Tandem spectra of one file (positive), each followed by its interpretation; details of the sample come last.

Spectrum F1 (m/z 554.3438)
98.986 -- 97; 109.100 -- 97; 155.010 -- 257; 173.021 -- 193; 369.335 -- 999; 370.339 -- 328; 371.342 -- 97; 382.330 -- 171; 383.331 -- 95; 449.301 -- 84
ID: Fragment formulas: 382.330 C23H44NO3+, 369.335 C23H45O3+, 173.021 C3H10O6P+, 155.010 C3H8O5P+. Likely the lipid LPS 20:0 (C26H52NO9P, [M+H]+). (p = 0.73). RT = 7.5 min

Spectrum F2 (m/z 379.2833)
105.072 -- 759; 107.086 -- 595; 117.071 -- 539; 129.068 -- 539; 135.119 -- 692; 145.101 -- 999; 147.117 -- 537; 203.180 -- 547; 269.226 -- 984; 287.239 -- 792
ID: C23H39O4+; most likely C23H38O4 as [M+H]+. No structure assigned. RT = 7.7 min

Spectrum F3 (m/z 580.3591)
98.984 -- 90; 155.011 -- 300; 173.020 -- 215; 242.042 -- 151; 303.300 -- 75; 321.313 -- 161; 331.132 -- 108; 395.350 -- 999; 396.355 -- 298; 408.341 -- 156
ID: Assigned ions: 395.350 C25H47O3+, 173.020 C3H10O6P+, 155.011 C3H8O5P+. Likely the lipid LPS 22:1 (C28H54NO9P, [M+H]+). (p = 0.76). RT = 7.7 min

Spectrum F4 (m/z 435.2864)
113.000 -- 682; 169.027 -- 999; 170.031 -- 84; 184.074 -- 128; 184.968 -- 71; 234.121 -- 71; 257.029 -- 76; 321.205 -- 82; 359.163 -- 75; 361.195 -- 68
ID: Fragment formulas: 169.027 C4H10O5P+, 113.000 CH6O4P+. Ion formula probably C22H44O6P+. (p = 0.61). RT = 7.7 min.
Ranked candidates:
- CCCCCCCCCCCCCCCCCC(=O)OCC(O)COP(=O)(O)OC as [M+H-H2O]+ 30%
- (4-octadecanoyloxy-3-oxobutyl)phosphonic acid, CCCCCCCCCCCCCCCCCC(=O)OCC(=O)CCP(=O)(O)O as [M+H]+ 9%
- other 61%

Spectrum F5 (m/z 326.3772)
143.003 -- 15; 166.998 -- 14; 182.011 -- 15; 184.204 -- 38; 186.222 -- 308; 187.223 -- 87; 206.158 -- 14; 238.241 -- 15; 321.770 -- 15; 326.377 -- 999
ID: Tentatively Didecyl-dimethylammonium, CCCCCCCCCC[N+](C)(C)CCCCCCCCCC or a related isomer (C22H48N, [M]+). Class: Organonitrogen compounds. (p = 0.58). RT = 7.8 min.
Ranked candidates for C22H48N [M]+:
- Didecyl-dimethylammonium, CCCCCCCCCC[N+](C)(C)CCCCCCCCCC 58%
- other 42%

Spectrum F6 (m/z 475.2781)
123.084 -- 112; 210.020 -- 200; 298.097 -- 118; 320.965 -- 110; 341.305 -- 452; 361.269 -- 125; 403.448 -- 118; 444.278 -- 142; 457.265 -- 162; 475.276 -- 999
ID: The ion is C22H45NaO7P+. This scan alone may not settle the call. RT = 7.8 min

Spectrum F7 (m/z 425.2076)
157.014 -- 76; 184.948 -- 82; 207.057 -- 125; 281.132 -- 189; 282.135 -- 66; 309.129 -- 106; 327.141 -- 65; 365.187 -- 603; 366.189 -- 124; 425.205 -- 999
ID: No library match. No formula scored well. Neutral losses: C2H4O2 to 365.187. Low-mass fragments fit 157.014 C6H5O5+. RT = 8.0 min

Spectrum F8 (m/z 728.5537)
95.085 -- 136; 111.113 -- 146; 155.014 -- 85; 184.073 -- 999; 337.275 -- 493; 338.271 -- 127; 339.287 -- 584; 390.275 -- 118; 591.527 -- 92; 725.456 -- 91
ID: Ion formula probably C41H79NO7P+. Class: Glycerophospholipids. This scan alone may not settle the call. (p = 0.86). RT = 8.1 min

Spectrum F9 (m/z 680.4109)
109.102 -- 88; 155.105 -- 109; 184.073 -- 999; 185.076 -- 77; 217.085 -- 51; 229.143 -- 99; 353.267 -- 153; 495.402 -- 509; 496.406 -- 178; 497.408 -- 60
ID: Assigned ions: 495.402 C30H55O5+, 184.073 C5H15NO4P+. A weak lead: PS 27:1;O, C33H62NO11P, [M+H]+. (p = 0.61). RT = 8.1 min

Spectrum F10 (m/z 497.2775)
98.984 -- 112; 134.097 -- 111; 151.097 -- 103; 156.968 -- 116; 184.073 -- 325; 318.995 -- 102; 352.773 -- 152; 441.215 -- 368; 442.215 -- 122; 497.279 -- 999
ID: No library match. No formula scored well. Neutral losses: C4H8 to 441.215. Low-mass fragments fit 134.097 C9H12N+. RT = 8.2 min

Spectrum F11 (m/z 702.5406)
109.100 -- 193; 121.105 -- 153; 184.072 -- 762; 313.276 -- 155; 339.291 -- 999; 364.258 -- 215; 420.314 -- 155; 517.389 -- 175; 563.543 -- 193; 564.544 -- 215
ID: Ion formula probably C39H77NO7P+. RT = 8.2 min

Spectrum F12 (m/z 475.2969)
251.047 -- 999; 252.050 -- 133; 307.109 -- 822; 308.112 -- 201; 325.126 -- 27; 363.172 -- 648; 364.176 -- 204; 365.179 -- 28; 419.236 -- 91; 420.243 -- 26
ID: Fragment formulas: 419.236 C24H36O4P+, 363.172 C20H28O4P+, 307.109 C16H20O4P+, 251.047 C12H12O4P+. C28H44O4P+; most likely C28H43O4P as [M+H]+. No structure assigned. Class: Organic phosphoric acids and derivatives. (p = 0.89). RT = 8.2 min.
Ranked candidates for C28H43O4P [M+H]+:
- bis(2,4-ditert-butylphenyl) hydrogen phosphate, CC(C)(C)c1ccc(OP(=O)(O)Oc2ccc(C(C)(C)C)cc2C(C)(C)C)c(C(C)(C)C)c1 30%
- bis(2,6-ditert-butylphenyl) hydrogen phosphate, CC(C)(C)c1cccc(C(C)(C)C)c1OP(=O)(O)Oc1c(C(C)(C)C)cccc1C(C)(C)C 7%
- CC(C)(C)CC(C)(C)c1ccc(OP(=O)(O)Oc2ccc(C(C)(C)CC(C)(C)C)cc2)cc1 4%
- bis(3,5-ditert-butylphenyl) hydrogen phosphate, CC(C)(C)c1cc(OP(=O)(O)Oc2cc(C(C)(C)C)cc(C(C)(C)C)c2)cc(C(C)(C)C)c1 3%
- other 56%

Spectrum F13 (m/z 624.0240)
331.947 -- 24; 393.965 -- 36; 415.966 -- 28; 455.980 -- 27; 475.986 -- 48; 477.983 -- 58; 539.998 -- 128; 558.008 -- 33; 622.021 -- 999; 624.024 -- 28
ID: Likely inorganic or metal-containing ion. This scan alone may not settle the call. (p = 0.62). RT = 8.4 min

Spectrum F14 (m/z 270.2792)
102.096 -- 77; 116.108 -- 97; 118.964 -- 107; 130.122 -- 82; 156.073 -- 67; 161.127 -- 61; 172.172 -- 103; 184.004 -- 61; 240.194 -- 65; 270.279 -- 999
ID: Fragment formulas: 130.122 C7H16NO+, 116.108 C6H14NO+. Ion formula probably C17H36NO+. RT = 8.4 min

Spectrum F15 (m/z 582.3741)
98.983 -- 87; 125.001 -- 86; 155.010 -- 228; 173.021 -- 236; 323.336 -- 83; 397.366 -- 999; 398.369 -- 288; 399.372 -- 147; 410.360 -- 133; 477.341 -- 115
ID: Peaks explained: 397.366 C25H49O3+, 173.021 C3H10O6P+. A weak lead: LPS 22:0, C28H56NO9P, [M+H]+. (p = 0.53). RT = 8.5 min

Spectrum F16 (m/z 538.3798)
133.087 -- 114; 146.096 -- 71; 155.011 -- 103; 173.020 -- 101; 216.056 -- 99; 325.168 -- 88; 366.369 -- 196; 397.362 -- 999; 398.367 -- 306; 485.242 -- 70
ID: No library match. No formula scored well. Neutral losses: C2H8NO4P to 397.362. Low-mass fragments fit 146.096 C10H12N+. RT = 8.6 min

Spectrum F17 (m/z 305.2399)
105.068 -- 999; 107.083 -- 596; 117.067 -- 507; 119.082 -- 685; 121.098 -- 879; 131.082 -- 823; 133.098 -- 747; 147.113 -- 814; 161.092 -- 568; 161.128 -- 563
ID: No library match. No formula scored well. RT = 8.6 min

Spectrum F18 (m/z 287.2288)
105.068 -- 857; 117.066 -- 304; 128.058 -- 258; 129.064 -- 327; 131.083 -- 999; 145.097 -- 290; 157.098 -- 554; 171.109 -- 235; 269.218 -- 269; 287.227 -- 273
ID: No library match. No formula scored well. Neutral losses: H2O to 269.218. RT = 8.6 min

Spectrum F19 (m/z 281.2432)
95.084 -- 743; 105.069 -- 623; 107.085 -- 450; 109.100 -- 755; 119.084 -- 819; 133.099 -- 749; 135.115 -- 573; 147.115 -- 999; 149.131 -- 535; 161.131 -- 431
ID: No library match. No formula scored well. RT = 8.6 min

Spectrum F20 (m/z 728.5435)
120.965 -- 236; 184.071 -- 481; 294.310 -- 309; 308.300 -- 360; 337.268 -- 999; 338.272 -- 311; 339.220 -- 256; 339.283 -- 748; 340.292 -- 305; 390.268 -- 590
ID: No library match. No formula scored well. RT = 8.7 min

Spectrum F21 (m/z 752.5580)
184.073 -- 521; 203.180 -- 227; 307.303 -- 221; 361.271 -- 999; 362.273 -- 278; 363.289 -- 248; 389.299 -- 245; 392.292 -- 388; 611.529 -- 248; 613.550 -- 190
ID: Peaks explained: 392.292 C20H43NO4P+, 363.289 C23H39O3+, 203.180 C15H23+, 184.073 C5H15NO4P+. The ion is C43H79NO7P+. RT = 8.8 min

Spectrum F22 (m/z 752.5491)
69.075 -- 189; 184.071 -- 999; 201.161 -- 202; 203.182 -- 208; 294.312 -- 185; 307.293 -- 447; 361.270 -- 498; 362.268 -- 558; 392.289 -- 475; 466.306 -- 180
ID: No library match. No formula scored well. RT = 8.8 min

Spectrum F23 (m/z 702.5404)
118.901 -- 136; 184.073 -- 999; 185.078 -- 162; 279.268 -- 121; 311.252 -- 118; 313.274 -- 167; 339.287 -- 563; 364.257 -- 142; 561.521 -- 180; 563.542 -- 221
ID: Peaks explained: 563.542 C37H71O3+, 313.274 C19H37O3+, 279.268 C19H35O+, 184.073 C5H15NO4P+. Ion formula probably C39H77NO7P+. Class: Glycerophospholipids. (p = 0.66). RT = 8.9 min

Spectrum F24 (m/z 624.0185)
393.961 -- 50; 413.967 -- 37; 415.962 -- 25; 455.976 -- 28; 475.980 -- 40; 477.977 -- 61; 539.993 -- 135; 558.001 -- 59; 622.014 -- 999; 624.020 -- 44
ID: Likely inorganic or metal-containing ion. (p = 0.80). RT = 9.0 min

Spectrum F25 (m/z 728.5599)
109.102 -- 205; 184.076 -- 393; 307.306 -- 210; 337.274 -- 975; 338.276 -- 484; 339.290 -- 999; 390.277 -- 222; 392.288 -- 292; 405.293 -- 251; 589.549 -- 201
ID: Peaks explained: 390.277 C20H41NO4P+, 339.290 C21H39O3+, 337.274 C21H37O3+, 184.076 C12H10NO+. The ion is C41H79NO7P+. RT = 9.3 min

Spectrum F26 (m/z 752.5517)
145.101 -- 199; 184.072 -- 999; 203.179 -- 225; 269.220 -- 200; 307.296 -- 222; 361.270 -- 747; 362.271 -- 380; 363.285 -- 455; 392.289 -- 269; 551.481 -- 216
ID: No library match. No formula scored well. Low-mass fragments fit 145.101 C11H13+. RT = 9.3 min

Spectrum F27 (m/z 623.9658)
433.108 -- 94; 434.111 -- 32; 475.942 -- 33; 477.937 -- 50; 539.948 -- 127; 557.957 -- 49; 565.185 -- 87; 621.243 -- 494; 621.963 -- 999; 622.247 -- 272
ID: Likely inorganic or metal-containing ion. (p = 0.80). RT = 9.5 min

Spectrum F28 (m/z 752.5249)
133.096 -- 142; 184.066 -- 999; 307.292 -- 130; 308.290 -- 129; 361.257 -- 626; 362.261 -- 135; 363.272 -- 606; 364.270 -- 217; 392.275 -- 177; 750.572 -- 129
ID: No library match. No formula scored well. Low-mass fragments fit 133.096 C5H13N2O2+. RT = 9.6 min

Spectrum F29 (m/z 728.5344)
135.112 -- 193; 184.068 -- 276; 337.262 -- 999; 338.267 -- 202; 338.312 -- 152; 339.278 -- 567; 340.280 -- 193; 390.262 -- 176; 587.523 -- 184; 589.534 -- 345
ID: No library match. No formula scored well. Low-mass fragments fit 135.112 C5H15N2O2+. RT = 9.8 min

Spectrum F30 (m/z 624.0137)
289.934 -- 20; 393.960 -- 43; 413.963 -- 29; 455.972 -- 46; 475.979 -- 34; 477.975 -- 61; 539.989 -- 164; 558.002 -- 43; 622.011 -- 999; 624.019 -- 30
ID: Likely inorganic or metal-containing ion. (p = 0.80). RT = 9.9 min

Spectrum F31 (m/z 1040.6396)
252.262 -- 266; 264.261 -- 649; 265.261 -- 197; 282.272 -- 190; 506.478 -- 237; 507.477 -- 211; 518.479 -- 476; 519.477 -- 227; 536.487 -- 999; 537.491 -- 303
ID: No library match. No formula scored well. RT = 9.9 min

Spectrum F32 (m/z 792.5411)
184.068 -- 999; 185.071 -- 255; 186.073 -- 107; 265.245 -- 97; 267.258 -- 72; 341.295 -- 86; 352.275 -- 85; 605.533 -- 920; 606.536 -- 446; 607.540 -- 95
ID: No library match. No formula scored well. RT = 10.0 min

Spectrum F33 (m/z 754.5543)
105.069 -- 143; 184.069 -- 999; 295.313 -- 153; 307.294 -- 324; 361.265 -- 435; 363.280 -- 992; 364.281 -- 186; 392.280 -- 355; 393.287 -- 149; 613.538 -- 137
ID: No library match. No formula scored well. Neutral losses: C2H8NO4P to 613.538. RT = 10.1 min

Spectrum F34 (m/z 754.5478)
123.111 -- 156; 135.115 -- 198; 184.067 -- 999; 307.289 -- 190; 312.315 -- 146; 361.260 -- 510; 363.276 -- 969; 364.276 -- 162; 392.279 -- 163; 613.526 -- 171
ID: Ion formula probably C41H77N3O7P+. RT = 10.6 min

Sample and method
Sample origin: Homo sapiens
MS platform: maXis
Study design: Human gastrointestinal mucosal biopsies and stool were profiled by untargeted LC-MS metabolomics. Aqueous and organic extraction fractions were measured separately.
This injection: method: organic extract, maXis; material: gastrointestinal mucosal biopsy or stool
Data set: Human dataset
MassIVE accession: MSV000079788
